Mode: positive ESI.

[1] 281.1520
245.133 127 C19H17+ (loss of 2 H2O)
234.962 141
219.117 189 C17H15+ (loss of C2H6O2)
217.101 53 C17H13+ (loss of C2H8O2)
216.951 141
167.086 146 C13H11+
147.081 42 C10H11O+
145.065 46 C10H9O+
141.070 47 C11H9+
133.065 256 C9H9O+
131.086 268 C10H11+
129.070 356 C10H9+
119.086 146 C9H11+
117.070 226 C9H9+
107.050 53 C7H7O+
105.070 42 C8H9+
105.034 353 C7H5O+
91.054 999 C7H7+
90.977 48
84.960 44
81.070 45 C6H9+
Assignment: C19H21O2+; most likely C19H20O2 as [M+H]+. No structure assigned. Confidence 0.81. RT 4.2 min.

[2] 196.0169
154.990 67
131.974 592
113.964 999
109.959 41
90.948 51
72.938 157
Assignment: Reads as inorganic or metal-containing ion. Confidence 0.80. RT 4.2 min.

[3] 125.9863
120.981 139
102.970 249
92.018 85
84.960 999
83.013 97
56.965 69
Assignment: Likely calcium adduct ion: CaC3H4NO2+. Confidence 0.65. RT 4.3 min.

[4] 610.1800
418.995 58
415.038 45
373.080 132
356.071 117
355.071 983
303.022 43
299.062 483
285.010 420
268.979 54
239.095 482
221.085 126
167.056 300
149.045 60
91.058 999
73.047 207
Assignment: Reads as siloxane background ion. Confidence 0.95. RT 4.3 min.

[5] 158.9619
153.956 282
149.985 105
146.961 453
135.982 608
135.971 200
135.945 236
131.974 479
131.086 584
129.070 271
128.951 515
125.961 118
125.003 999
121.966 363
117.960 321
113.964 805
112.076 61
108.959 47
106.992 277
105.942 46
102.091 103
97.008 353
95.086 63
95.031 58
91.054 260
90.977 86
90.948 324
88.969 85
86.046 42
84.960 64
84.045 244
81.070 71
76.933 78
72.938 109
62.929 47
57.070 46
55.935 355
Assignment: Likely iron adduct ion: FeC3H5NO3+. Confidence 0.95. RT 4.3 min.

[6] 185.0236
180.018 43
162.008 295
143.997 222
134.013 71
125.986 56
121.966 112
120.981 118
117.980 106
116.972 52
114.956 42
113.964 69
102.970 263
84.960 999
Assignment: Likely calcium adduct ion: CaC5H9N2O3+. Confidence 0.93. RT 4.3 min.

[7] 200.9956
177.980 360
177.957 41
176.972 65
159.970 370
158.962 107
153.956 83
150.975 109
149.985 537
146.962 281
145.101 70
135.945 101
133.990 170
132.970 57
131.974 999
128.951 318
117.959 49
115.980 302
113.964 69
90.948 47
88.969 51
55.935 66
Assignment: Reads as inorganic or metal-containing ion. Confidence 0.80. RT 4.3 min.

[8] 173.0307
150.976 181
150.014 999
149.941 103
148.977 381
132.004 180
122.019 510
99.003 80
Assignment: Reads as inorganic or metal-containing ion. Confidence 0.80. RT 4.3 min.

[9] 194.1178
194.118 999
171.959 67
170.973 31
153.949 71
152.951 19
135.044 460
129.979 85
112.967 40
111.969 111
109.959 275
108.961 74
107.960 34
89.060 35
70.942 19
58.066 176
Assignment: C11H16NO2+; most likely C11H15NO2 as [M+H]+. No structure assigned. RT 4.3 min.

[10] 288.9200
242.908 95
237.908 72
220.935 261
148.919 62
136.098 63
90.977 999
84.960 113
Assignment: Reads as inorganic or metal-containing ion. Confidence 0.80. RT 4.3 min.

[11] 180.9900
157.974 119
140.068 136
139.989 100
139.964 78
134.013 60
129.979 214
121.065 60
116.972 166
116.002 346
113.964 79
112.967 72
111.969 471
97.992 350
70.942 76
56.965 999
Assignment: Reads as inorganic or metal-containing ion. Confidence 0.80. RT 4.4 min.

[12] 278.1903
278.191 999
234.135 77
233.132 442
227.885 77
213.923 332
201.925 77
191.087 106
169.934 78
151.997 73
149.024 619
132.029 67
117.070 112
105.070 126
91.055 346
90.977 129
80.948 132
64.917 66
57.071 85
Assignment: The ion is C20H24N+. RT 4.4 min.

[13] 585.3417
585.337 205 C29H49N2O10+ precursor
536.096 43
477.672 43
371.218 191 C18H31N2O6+
324.218 49 C18H30NO4+
216.124 999 C10H18NO4+
202.107 262 C9H16NO4+
176.092 41 C7H14NO4+
159.066 226 C7H11O4+
123.117 455 C9H15+
115.039 46 C5H7O3+
102.091 153 C5H12NO+
84.081 64 C5H10N+
81.070 75 C6H9+
Assignment: Tentative composition C29H49N2O10+. Confidence 0.58. RT 4.4 min.

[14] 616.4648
175.133 155 C9H19O3+
117.091 379 C6H13O2+
59.050 999 C3H7O+
57.034 74 C3H5O+
Assignment: [M+NH4]+ of C30H62O11, probably PPG (10), CC(O)COC(C)COC(C)COC(C)COC(C)COC(C)COC(C)COC(C)COC(C)COC(C)CO. Confidence 0.81. RT 4.4 min.
Chance of each structure for C30H62O11 [M+NH4]+: PPG (10), CC(O)COC(C)COC(C)COC(C)COC(C)COC(C)COC(C)COC(C)COC(C)COC(C)CO: 81% | CC(O)COC(C)COC(C)COC(C)COC(C)COCC(C)OCC(C)OCC(C)OCC(C)OCC(C)O: 6% | something else: 13%

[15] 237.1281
219.118 374 C17H15+ (loss of H2O)
204.094 164 C16H12+•
195.087 44
191.086 164 C15H11+ (loss of C2H6O)
190.988 50
178.078 42
172.977 451
172.954 48
162.941 42
154.966 49
149.961 77
141.070 64 C11H9+ (loss of C6H8O)
105.070 73 C8H9+
105.034 44 C7H5O+
91.054 999 C7H7+
90.977 140
57.071 51 C4H9+
53.058 41
Assignment: C17H17O+; most likely C17H16O as [M+H]+. No structure assigned. Confidence 0.72. RT 4.4 min.
Chance of each structure for C17H16O [M+H]+: OCC1CC2c3ccccc3C1c1ccccc12: 34% | OC1CCC2c3ccccc3C1c1ccccc12: 7% | OC1CC2c3ccccc3C(C1)c1ccccc12: 7% | CC(O)C1c2ccccc2C=Cc2ccccc21: 5% | CC(O)C12CC(c3ccccc31)c1ccccc12: 4% | something else: 43%

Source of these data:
Acquired on: Q Exactive
Sample metadata: method: C18 positive ESI, Q Exactive; run type: blank
Project: Amerindians UrbanizationGradient
